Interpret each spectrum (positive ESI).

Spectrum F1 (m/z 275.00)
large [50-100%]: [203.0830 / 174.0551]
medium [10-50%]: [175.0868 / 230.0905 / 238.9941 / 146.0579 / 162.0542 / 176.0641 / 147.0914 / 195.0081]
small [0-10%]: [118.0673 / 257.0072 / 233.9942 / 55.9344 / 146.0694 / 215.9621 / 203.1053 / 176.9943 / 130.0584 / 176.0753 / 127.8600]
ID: Likely inorganic or metal-containing ion. This scan alone may not settle the call. Elutes at 163 s.

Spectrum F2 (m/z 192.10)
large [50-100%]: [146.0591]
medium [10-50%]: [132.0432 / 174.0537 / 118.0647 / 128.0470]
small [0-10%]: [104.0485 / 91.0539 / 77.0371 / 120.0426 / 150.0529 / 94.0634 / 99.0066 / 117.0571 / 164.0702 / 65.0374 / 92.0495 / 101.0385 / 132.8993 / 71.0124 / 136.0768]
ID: Likely inorganic or metal-containing ion. This scan alone may not settle the call. The spectrum may be mixed. Elutes at 167 s.

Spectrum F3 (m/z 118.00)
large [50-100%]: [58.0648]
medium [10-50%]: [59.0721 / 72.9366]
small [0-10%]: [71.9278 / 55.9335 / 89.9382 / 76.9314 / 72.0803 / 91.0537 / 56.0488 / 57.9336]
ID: Likely inorganic or metal-containing ion. This scan alone may not settle the call. Elutes at 170 s.

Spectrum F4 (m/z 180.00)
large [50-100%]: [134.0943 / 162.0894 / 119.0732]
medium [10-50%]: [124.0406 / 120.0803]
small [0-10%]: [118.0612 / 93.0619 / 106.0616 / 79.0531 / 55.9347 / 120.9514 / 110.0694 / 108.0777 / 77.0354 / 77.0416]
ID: Likely inorganic or metal-containing ion. This scan alone may not settle the call. Elutes at 160 s.

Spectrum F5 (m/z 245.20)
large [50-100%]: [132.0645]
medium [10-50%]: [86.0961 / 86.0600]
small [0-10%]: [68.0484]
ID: Likely inorganic or metal-containing ion. This scan alone may not settle the call. Elutes at 165 s.

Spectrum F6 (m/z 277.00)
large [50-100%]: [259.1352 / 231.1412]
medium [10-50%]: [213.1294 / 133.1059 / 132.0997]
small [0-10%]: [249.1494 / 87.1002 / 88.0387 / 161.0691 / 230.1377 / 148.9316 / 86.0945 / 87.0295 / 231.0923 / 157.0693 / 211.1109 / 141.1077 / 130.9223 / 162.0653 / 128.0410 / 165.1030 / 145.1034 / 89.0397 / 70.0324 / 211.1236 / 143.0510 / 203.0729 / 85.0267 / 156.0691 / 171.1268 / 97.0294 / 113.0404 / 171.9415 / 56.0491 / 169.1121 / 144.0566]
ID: Likely inorganic or metal-containing ion. This scan alone may not settle the call. Elutes at 155 s.

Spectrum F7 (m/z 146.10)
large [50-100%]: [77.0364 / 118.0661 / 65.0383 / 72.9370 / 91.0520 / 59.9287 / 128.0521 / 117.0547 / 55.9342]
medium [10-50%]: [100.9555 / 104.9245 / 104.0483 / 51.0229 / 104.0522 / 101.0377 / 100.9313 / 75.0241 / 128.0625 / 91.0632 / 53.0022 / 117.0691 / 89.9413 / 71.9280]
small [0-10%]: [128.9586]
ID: Likely inorganic or metal-containing ion. This scan alone may not settle the call. Elutes at 167 s.

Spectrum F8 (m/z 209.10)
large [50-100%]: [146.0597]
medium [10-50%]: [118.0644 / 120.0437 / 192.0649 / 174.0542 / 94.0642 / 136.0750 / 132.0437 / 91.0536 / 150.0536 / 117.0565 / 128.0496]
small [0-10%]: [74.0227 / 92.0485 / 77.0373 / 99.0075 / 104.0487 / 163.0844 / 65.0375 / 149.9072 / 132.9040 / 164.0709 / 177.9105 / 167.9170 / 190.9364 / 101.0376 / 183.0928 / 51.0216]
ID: Likely inorganic or metal-containing ion. This scan alone may not settle the call. Elutes at 168 s.

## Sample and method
Sample origin: Mus musculus
Mass spectrometer: ABI Sciex 5600 TripleTOF
Study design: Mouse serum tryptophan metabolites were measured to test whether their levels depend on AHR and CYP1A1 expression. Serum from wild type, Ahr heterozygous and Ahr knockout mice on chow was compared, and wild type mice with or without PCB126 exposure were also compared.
This injection: genotype: Ahr knockout (Ahr-/-); treatment: none (chow diet); material: serum; chromatography: Reversed phase; ACQUITY UPLC BEH C18 (100 x 2.1mm,1.7um)
Dataset: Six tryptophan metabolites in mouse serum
